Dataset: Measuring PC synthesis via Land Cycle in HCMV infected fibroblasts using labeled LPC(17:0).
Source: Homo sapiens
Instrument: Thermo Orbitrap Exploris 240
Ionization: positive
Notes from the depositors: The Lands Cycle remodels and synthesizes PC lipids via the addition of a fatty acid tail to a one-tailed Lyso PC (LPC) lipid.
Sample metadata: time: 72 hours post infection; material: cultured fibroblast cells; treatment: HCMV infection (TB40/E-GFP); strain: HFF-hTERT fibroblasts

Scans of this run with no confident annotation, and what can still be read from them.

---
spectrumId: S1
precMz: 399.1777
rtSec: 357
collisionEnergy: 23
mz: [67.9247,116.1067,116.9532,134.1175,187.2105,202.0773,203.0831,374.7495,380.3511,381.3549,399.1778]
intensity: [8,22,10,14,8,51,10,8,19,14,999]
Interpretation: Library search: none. No formula scored well.

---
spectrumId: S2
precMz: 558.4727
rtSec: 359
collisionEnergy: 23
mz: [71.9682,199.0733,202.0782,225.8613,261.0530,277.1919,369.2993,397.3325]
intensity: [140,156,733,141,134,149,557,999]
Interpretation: The ion is C32H64NO6+.

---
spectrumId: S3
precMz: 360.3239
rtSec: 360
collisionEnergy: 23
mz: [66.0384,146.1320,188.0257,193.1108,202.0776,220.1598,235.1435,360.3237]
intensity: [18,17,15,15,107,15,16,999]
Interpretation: The ion is C22H43NNaO+. Another ion of the same compound would help confirm this.

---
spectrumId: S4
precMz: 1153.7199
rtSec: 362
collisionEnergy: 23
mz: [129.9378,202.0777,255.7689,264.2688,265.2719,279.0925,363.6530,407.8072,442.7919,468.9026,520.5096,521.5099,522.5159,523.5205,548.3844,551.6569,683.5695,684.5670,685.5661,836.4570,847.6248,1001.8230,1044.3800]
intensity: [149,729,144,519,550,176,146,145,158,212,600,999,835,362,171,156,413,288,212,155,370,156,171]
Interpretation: Peaks explained: 847.6248 C45H87N2O12+, 279.0925 C20H11N2+, 264.2688 C18H34N+. Ion C57H105N2O21+, likely [M+H]+ of C57H104N2O21; structure open. Much of the strong signal is not assigned to this ion.

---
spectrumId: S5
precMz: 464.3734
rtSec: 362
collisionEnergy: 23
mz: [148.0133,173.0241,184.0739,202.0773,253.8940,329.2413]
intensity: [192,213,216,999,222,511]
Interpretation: Best ion formula, uncertain: C28H50NO4+. This scan alone may not settle the call.

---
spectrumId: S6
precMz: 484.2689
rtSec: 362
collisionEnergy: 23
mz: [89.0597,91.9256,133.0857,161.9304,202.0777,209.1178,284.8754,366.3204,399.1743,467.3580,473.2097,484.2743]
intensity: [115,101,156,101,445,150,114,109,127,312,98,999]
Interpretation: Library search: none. No formula scored well.

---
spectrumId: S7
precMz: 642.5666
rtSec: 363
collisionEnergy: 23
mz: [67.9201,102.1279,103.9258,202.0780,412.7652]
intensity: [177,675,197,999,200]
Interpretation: Best ion formula, uncertain: C38H76NO6+.

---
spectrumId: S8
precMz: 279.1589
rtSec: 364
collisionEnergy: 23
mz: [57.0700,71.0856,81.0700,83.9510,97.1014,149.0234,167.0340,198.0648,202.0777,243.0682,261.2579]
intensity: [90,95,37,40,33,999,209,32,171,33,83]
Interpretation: Fragment formulas: 167.0340 C8H7O4+, 149.0234 C8H5O3+, 71.0856 C5H11+, 57.0700 C4H9+. Tentatively MEHP, CCCCC(CC)COC(=O)c1ccccc1C(=O)O or a related isomer (C16H22O4, [M+H]+).
Possible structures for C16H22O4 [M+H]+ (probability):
MEHP, CCCCC(CC)COC(=O)c1ccccc1C(=O)O, p=0.32
Octyl hydrogen phthalate, CCCCCCCCOC(=O)c1ccccc1C(=O)O, p=0.04
not listed, p=0.64

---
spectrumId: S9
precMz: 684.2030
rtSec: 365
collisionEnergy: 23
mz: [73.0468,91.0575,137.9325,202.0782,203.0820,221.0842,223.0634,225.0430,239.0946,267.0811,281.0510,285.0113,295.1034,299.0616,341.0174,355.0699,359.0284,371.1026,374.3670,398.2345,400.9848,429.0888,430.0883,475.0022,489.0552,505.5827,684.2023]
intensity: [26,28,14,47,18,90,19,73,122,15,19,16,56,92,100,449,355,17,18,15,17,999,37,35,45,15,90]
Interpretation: Likely siloxane background ion.

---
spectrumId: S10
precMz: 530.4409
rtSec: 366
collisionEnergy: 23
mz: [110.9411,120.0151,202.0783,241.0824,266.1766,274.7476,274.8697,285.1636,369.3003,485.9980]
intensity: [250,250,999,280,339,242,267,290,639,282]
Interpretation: Best ion formula, uncertain: C30H60NO6+. This scan alone may not settle the call.

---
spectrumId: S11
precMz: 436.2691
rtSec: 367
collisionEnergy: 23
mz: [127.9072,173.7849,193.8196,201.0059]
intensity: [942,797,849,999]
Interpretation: Best ion formula, uncertain: C24H38NO6+.

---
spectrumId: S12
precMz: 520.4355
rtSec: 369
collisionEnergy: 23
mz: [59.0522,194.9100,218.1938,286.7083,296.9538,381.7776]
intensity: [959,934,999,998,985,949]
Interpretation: Best ion formula, uncertain: C32H58NO4+. This scan alone may not settle the call. Much of the strong signal is not assigned to this ion.

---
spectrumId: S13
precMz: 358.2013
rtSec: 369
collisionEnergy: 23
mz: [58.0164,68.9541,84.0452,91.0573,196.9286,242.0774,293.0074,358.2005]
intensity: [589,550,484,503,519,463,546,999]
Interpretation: Best ion formula, uncertain: C21H28NO4+. This scan alone may not settle the call.

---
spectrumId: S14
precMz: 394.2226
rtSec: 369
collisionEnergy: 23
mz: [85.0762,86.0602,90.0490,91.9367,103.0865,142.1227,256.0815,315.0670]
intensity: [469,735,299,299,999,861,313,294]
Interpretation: Best ion formula, uncertain: C21H32NO6+. This scan alone may not settle the call.

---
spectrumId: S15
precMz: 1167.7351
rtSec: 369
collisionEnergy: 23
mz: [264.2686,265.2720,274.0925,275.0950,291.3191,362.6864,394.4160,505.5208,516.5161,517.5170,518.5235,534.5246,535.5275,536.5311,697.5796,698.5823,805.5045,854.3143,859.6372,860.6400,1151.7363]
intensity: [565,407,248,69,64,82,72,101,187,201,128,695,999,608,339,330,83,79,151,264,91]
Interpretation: The ion is C58H107N2O21+. This scan alone may not settle the call. Much of the strong signal is not assigned to this ion.
